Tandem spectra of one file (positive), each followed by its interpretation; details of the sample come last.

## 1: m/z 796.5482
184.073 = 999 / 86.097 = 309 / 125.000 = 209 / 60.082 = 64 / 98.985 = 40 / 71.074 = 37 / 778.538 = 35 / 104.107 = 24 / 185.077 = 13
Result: Likely formula C44H78NO9P ([M+H]+, ion C44H79NO9P+). Estimated probability 0.81. Collision energy 27.5.
Fragment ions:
60.082 = C3H10N+
86.097 = C5H12N+
98.985 = H4O4P+
125.000 = C2H6O4P+
184.073 = C5H15NO4P+

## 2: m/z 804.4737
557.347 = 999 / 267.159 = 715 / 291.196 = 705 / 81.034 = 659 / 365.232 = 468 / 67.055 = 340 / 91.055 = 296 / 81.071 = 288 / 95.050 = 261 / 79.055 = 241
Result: By mass alone: 95.050 C6H7O+, 91.055 C7H7+. Possible markers: 91.055 (benzyl or tropylium). Collision energy 27.5.

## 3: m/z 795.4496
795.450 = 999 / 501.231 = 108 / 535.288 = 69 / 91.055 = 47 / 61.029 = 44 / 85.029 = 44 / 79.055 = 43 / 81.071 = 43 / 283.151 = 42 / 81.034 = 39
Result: By mass alone: 91.055 C7H7+, 85.029 C4H5O2+. Possible markers: 91.055 (benzyl or tropylium). Collision energy 27.5.

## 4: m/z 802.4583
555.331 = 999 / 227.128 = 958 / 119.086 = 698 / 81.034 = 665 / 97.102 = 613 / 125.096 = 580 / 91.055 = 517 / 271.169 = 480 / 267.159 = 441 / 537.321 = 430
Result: By mass alone: 125.096 C8H13O+, 119.086 C9H11+, 97.102 C7H13+, 91.055 C7H7+. Possible markers: 91.055 (benzyl or tropylium). Collision energy 27.5.

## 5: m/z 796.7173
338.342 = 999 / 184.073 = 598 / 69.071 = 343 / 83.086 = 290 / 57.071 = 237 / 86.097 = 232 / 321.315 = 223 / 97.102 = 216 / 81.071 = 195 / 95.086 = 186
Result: By mass alone: 97.102 C7H13+, 95.086 C7H11+. Collision energy 27.5.

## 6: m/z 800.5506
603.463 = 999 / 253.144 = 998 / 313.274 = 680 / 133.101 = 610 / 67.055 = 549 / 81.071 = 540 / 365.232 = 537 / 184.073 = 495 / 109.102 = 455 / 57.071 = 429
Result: By mass alone: 133.101 C10H13+, 109.102 C8H13+. Collision energy 27.5.

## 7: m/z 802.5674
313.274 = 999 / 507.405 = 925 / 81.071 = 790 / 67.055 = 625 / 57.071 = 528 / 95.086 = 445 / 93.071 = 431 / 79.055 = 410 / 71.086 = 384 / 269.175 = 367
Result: By mass alone: 95.086 C7H11+. Collision energy 27.5.

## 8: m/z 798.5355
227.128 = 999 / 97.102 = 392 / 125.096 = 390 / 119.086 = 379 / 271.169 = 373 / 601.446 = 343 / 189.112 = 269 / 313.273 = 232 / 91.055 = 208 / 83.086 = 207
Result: By mass alone: 125.096 C8H13O+, 119.086 C9H11+, 97.102 C7H13+, 91.055 C7H7+. Possible markers: 91.055 (benzyl or tropylium). Collision energy 27.5.

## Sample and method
Source given for the study: Tamarindus indica
Acquired on: Q Exactive
Dataset: Reference metabolome of Tamarindus indica, several tissues, redundant spectra removed
